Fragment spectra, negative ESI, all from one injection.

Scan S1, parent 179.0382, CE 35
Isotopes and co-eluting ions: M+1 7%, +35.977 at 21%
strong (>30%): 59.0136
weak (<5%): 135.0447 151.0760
Ion C6H11O4S-, likely [M-H]- of C6H12O4S; structure open. (p = 0.81). Retention 4.9 min.
Peak formulas, by exact mass: 59.0136: C2H3O2-

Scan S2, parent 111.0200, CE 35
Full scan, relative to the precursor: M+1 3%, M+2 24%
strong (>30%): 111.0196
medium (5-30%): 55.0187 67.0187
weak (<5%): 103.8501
Composition C4H3N2O2-; not identified further. Retention 4.9 min.

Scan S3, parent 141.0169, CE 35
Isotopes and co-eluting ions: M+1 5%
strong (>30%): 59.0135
Best ion formula, uncertain: C4H4F3O2-. (p = 0.54). Retention 4.9 min.
Peak formulas, by exact mass: 59.0135: C2H3O2- (C2HF3 lost)
Structure candidates for C4H5F3O2 [M-H]-, most likely first: CCOC(=O)C(F)(F)F 28%; not listed 72%

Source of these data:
Species: Homo sapiens
Acquired on: Thermo Orbitrap Fusion Lumos Tribrid
Preparation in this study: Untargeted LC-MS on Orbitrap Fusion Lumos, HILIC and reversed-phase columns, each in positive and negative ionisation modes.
Sample: material: pre-infusion CD19 CAR-T cells; method: HILIC negative mode; clinical group: leukemia; outcome: Long term responders; sample source: CAR-T cells
Project: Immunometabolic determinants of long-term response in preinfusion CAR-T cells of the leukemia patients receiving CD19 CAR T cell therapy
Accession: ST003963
